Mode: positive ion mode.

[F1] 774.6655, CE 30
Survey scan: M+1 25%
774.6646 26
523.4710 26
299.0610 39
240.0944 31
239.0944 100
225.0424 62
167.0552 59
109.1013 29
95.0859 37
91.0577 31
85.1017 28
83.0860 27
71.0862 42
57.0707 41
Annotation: Small ions: 109.1013 C8H13+, 95.0859 C7H11+, 85.1017 C6H13+, 83.0860 C6H11+, 71.0862 C5H11+. RT 20.5 min.

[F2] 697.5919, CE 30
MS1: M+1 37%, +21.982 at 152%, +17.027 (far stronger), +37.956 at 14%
149.1324 31 (C11H17+)
135.1167 32 (C10H15+)
123.1168 43
121.1012 37 (C9H13+)
111.1170 32 (C8H15+)
109.1014 68 (C8H13+)
97.1015 35 (C7H13+)
95.0859 82 (C7H11+)
85.1017 60 (C6H13+)
83.0860 44 (C6H11+)
81.0704 89 (C6H9+)
71.0862 86 (C5H11+)
69.0706 48 (C5H9+)
57.0707 100 (C4H9+)
Annotation: A weak lead: CE 22:6, C49H76O2, [M+H]+. Another ion of the same compound would help confirm this. (p = 0.50). RT 20.5 min.

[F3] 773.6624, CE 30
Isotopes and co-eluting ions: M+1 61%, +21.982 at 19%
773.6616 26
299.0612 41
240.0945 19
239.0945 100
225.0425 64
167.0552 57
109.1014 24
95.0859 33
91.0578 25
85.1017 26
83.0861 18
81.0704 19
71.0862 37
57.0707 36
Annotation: Ion formula probably C44H89N2O8+. This spectrum alone may not be enough to confirm it. RT 20.5 min.

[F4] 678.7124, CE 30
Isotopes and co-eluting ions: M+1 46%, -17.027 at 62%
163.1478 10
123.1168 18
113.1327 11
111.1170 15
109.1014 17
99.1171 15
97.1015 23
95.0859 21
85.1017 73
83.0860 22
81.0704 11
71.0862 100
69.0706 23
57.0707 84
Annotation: Small ions: 113.1327 C8H17+, 111.1170 C8H15+, 109.1014 C8H13+, 99.1171 C7H15+, 97.1015 C7H13+, 95.0859 C7H11+, 85.1017 C6H13+, 83.0860 C6H11+, 81.0704 C6H9+, 71.0862 C5H11+, 69.0706 C5H9+. RT 20.5 min.

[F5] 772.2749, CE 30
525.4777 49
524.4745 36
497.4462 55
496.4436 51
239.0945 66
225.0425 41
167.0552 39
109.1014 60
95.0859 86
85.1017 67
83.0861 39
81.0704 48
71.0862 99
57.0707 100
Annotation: Small ions: 109.1014 C8H13+, 95.0859 C7H11+, 85.1017 C6H13+, 83.0861 C6H11+, 81.0704 C6H9+, 71.0862 C5H11+. The spectrum may be mixed. RT 20.5 min.

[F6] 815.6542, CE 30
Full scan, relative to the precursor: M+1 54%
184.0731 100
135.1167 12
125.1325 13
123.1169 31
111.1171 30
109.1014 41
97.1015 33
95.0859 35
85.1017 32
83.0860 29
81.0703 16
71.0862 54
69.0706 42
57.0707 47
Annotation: Small ions: 135.1167 C10H15+, 125.1325 C9H17+, 111.1171 C8H15+, 109.1014 C8H13+, 97.1015 C7H13+, 95.0859 C7H11+, 85.1017 C6H13+, 83.0860 C6H11+, 81.0703 C6H9+, 71.0862 C5H11+, 69.0706 C5H9+. RT 20.5 min.

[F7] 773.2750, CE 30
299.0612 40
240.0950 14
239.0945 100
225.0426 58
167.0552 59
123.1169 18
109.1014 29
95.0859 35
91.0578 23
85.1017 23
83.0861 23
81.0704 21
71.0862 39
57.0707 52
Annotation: Small ions: 109.1014 C8H13+, 95.0859 C7H11+, 85.1017 C6H13+, 83.0861 C6H11+, 81.0704 C6H9+, 71.0862 C5H11+. The spectrum may be mixed. RT 20.5 min.

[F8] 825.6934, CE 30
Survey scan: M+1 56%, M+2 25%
825.6929 100 (C51H94NaO6+ (precursor))
549.4864 39 (C33H66NaO4+)
521.4557 35
135.1168 31 (C10H15+)
123.1169 41
109.1013 68 (C8H13+)
97.1015 58 (C7H13+)
95.0859 99 (C7H11+)
85.1017 57 (C6H13+)
83.0860 70 (C6H11+)
81.0704 78 (C6H9+)
71.0862 67 (C5H11+)
69.0706 59 (C5H9+)
67.0550 38 (C5H7+)
Annotation: Likely formula C51H94O6 ([M+Na]+, ion C51H94NaO6+). (p = 0.89). RT 20.5 min.

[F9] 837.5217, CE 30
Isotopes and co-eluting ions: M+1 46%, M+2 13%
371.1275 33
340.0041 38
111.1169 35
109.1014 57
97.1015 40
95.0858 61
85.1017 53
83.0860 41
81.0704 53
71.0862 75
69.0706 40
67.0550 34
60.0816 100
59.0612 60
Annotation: Small ions: 111.1169 C8H15+, 109.1014 C8H13+, 97.1015 C7H13+, 95.0858 C7H11+, 85.1017 C6H13+, 83.0860 C6H11+, 81.0704 C6H9+, 71.0862 C5H11+, 69.0706 C5H9+. RT 20.5 min.

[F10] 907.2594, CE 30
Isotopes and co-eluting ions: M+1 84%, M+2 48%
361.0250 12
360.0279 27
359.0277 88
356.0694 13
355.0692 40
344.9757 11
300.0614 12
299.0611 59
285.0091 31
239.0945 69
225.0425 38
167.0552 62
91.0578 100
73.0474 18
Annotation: Reads as siloxane background ion. (p = 0.95). RT 20.5 min.

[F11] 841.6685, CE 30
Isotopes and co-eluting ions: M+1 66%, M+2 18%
137.1322 23 (C10H17+)
135.1166 19 (C10H15+)
123.1169 56
121.1012 20 (C9H13+)
115.0754 25 (C6H11O2+)
111.1169 41 (C8H15+)
109.1014 59 (C8H13+)
97.1015 64 (C7H13+)
95.0859 70 (C7H11+)
85.1016 61 (C6H13+)
83.0861 63 (C6H11+)
81.0705 60 (C6H9+)
71.0863 100 (C5H11+)
69.0706 84 (C5H9+)
Annotation: Ion formula probably C51H94KO6+. RT 20.5 min.

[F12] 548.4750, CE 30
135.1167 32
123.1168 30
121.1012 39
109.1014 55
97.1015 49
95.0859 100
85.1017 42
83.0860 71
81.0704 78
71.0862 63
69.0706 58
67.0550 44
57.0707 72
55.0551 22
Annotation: Ion formula probably C35H63O4+. RT 20.6 min.

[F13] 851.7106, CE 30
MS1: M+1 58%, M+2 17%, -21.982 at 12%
851.7083 100 (C53H96NaO6+ (precursor))
575.5031 39
547.4714 30
135.1167 42 (C10H15+)
123.1169 34
121.1012 35 (C9H13+)
109.1014 54 (C8H13+)
97.1015 55 (C7H13+)
95.0859 96 (C7H11+)
83.0860 66 (C6H11+)
81.0704 82 (C6H9+)
71.0862 39 (C5H11+)
69.0706 54 (C5H9+)
67.0549 42 (C5H7+)
Annotation: Likely formula C53H96O6 ([M+Na]+, ion C53H96NaO6+). Likely class: Glycerolipids. (p = 0.89). RT 20.6 min.

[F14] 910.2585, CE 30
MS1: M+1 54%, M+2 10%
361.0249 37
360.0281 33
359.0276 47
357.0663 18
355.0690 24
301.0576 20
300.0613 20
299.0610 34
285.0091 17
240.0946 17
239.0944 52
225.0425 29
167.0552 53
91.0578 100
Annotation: Not annotated. RT 20.6 min.

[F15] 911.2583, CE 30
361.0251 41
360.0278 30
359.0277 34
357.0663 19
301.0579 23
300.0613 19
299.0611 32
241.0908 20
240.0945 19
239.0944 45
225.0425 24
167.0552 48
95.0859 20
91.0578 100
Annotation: Small ions: 95.0859 C7H11+. RT 20.6 min.

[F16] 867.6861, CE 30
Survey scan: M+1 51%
151.1480 16 (C11H19+)
137.1323 22 (C10H17+)
123.1168 44
111.1169 30 (C8H15+)
109.1014 59 (C8H13+)
97.1015 53 (C7H13+)
95.0859 70 (C7H11+)
88.0762 20
85.1016 52 (C6H13+)
83.0861 58 (C6H11+)
81.0704 47 (C6H9+)
71.0862 100 (C5H11+)
69.0706 50 (C5H9+)
67.0549 30 (C5H7+)
Annotation: Ion formula probably C53H96KO6+. RT 20.6 min.

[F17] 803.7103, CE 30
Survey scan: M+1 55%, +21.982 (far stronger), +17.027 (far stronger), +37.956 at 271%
522.5233 29
264.2680 100
123.1169 35
121.1012 29 (C9H13+)
109.1014 55 (C8H13+)
97.1015 52 (C7H13+)
95.0859 79 (C7H11+)
85.1017 41 (C6H13+)
83.0861 57 (C6H11+)
81.0704 58 (C6H9+)
71.0862 64 (C5H11+)
69.0706 46 (C5H9+)
67.0549 28 (C5H7+)
57.0707 61 (C4H9+)
Annotation: Composition C51H95O6+; not identified further. Likely class: Glycerolipids. (p = 0.96). RT 20.6 min.

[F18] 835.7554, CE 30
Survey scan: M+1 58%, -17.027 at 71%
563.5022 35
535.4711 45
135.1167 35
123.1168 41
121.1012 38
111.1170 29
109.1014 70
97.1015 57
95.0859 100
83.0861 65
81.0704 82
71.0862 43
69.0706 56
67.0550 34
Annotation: Ion formula probably C52H100NO6+. RT 20.6 min.

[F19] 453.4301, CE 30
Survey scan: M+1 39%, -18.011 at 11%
155.1429 5 (C10H19O+)
99.1171 6 (C7H15+)
95.0860 5 (C7H11+)
89.0602 2
86.1050 3
85.1017 59 (C6H13+)
83.0860 3
81.0704 4 (C6H9+)
72.0896 4
71.0862 78 (C5H11+)
69.0706 4 (C5H9+)
58.0740 3
57.0707 100 (C4H9+)
57.0343 41 (C3H5O+)
Annotation: Ion formula probably C29H57O3+. (p = 0.87). RT 20.6 min.

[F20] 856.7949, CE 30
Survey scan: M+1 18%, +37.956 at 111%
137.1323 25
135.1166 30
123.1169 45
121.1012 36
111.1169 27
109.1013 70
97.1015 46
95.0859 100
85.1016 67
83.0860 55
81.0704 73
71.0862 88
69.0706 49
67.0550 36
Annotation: Small ions: 137.1323 C10H17+, 135.1166 C10H15+, 121.1012 C9H13+, 111.1169 C8H15+, 109.1013 C8H13+, 97.1015 C7H13+, 95.0859 C7H11+, 85.1016 C6H13+, 83.0860 C6H11+, 81.0704 C6H9+, 71.0862 C5H11+, 69.0706 C5H9+, 67.0550 C5H7+. RT 20.6 min.

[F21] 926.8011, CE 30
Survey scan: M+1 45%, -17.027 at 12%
579.5339 26 (C37H71O4+)
123.1168 44
121.1012 30 (C9H13+)
109.1013 84 (C8H13+)
107.0857 25 (C8H11+)
97.1015 54 (C7H13+)
95.0859 100 (C7H11+)
93.0702 29 (C7H9+)
85.1016 40 (C6H13+)
83.0860 52 (C6H11+)
81.0704 83 (C6H9+)
71.0862 66 (C5H11+)
69.0706 52 (C5H9+)
67.0550 59 (C5H7+)
Annotation: Ion formula probably C55H108NO9+. (p = 0.59). RT 20.6 min.

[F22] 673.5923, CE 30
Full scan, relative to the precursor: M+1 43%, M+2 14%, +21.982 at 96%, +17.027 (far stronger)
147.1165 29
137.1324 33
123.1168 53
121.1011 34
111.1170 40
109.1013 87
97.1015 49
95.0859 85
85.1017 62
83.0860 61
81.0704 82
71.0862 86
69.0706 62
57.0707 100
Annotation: Small ions: 147.1165 C11H15+, 137.1324 C10H17+, 121.1011 C9H13+, 111.1170 C8H15+, 109.1013 C8H13+, 97.1015 C7H13+, 95.0859 C7H11+, 85.1017 C6H13+, 83.0860 C6H11+, 81.0704 C6H9+, 71.0862 C5H11+, 69.0706 C5H9+. RT 20.6 min.

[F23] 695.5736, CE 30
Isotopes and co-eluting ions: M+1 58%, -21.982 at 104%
695.5726 20 (C47H76NaO2+ (precursor))
328.2320 22
327.2287 100
123.1169 38
109.1013 39 (C8H13+)
97.1016 22 (C7H13+)
95.0859 41 (C7H11+)
89.0601 23
85.1017 48 (C6H13+)
83.0861 25 (C6H11+)
81.0704 22 (C6H9+)
71.0862 72 (C5H11+)
69.0706 41 (C5H9+)
57.0707 70 (C4H9+)
Annotation: Composition C47H76NaO2+; not identified further. Likely class: Steroids and steroid derivatives. Another ion of the same compound would help confirm this. (p = 0.98). RT 20.6 min.

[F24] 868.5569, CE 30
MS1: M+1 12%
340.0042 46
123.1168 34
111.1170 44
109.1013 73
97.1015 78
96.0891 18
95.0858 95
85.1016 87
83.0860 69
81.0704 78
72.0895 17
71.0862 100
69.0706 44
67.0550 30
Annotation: Small ions: 111.1170 C8H15+, 109.1013 C8H13+, 97.1015 C7H13+, 95.0858 C7H11+, 85.1016 C6H13+, 83.0860 C6H11+, 81.0704 C6H9+, 71.0862 C5H11+, 69.0706 C5H9+, 67.0550 C5H7+. RT 20.6 min.

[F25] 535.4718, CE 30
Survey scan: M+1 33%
123.1168 15
121.1012 16 (C9H13+)
109.1013 29 (C8H13+)
97.1015 37 (C7H13+)
95.0859 52 (C7H11+)
85.1016 60 (C6H13+)
83.0860 49 (C6H11+)
81.0704 41 (C6H9+)
71.0862 81 (C5H11+)
69.0706 47 (C5H9+)
67.0549 20 (C5H7+)
57.0707 100 (C4H9+)
57.0343 29 (C3H5O+)
55.0551 16 (C4H7+)
Annotation: Likely formula C34H64O5 ([M+H-H2O]+, ion C34H63O4+). Likely class: Glycerolipids. (p = 0.80). RT 20.7 min.

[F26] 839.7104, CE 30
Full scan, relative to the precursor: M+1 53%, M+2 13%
839.7086 81 (C52H96NaO6+ (precursor))
123.1168 35
111.1170 32 (C8H15+)
109.1013 48 (C8H13+)
97.1015 48 (C7H13+)
95.0859 81 (C7H11+)
85.1016 41 (C6H13+)
83.0860 54 (C6H11+)
81.0704 61 (C6H9+)
71.0862 51 (C5H11+)
69.0706 54 (C5H9+)
67.0549 33 (C5H7+)
60.0816 100
59.0612 39
Annotation: Ion formula probably C52H96NaO6+. (p = 0.54). RT 20.7 min.

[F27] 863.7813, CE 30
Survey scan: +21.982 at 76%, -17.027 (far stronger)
576.5057 24
340.0033 26
135.1166 31 (C10H15+)
123.1168 37
111.1169 33 (C8H15+)
109.1013 52 (C8H13+)
97.1015 58 (C7H13+)
95.0859 100 (C7H11+)
85.1017 41 (C6H13+)
83.0861 65 (C6H11+)
81.0704 80 (C6H9+)
71.0862 50 (C5H11+)
69.0706 59 (C5H9+)
67.0549 37 (C5H7+)
Annotation: Ion formula probably C53H103N2O6+. Another ion of the same compound would help confirm this. (p = 0.88). RT 20.7 min.

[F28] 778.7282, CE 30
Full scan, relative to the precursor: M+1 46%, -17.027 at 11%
123.1168 12
111.1170 23 (C8H15+)
109.1013 25 (C8H13+)
99.1171 12 (C7H15+)
97.1015 47 (C7H13+)
95.0859 30 (C7H11+)
85.1017 69 (C6H13+)
83.0861 44 (C6H11+)
81.0704 26 (C6H9+)
71.0862 92 (C5H11+)
69.0706 43 (C5H9+)
57.0707 100 (C4H9+)
57.0343 42 (C3H5O+)
55.0551 13 (C4H7+)
Annotation: Ion formula probably C49H96NO5+. RT 20.7 min.

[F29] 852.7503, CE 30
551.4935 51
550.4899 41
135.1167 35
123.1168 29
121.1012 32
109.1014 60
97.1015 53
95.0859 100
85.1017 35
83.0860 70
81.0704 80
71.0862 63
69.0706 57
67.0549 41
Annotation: Small ions: 135.1167 C10H15+, 121.1012 C9H13+, 109.1014 C8H13+, 97.1015 C7H13+, 95.0859 C7H11+, 85.1017 C6H13+, 83.0860 C6H11+, 81.0704 C6H9+, 71.0862 C5H11+, 69.0706 C5H9+, 67.0549 C5H7+. The spectrum may be mixed. RT 20.7 min.

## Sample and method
Organism or sample type: Cricetulus griseus
Acquired on: Thermo Q Exactive Orbitrap
Study design: Lipidomics of Golgi membrane from Chinese hamster ovary cells to detect short acyl chain phosphatidylcholines. The finding suggests how short phosphatidic acid and diacylglycerol could be generated for COPI vesicle fission. Only one run is present, so there is no comparison.
Extract: acidified chloroform/methanol (1:2)
Material: Golgi membrane from CHO cells
Run details: chromatography: Reversed phase; ACQUITY BEH C8 column (2.1 × 100 mm, 1.7 µm); Golgi membrane sample
Title: Analysis of short chain phosphatidylcholine (PC) on the Golgi membrane
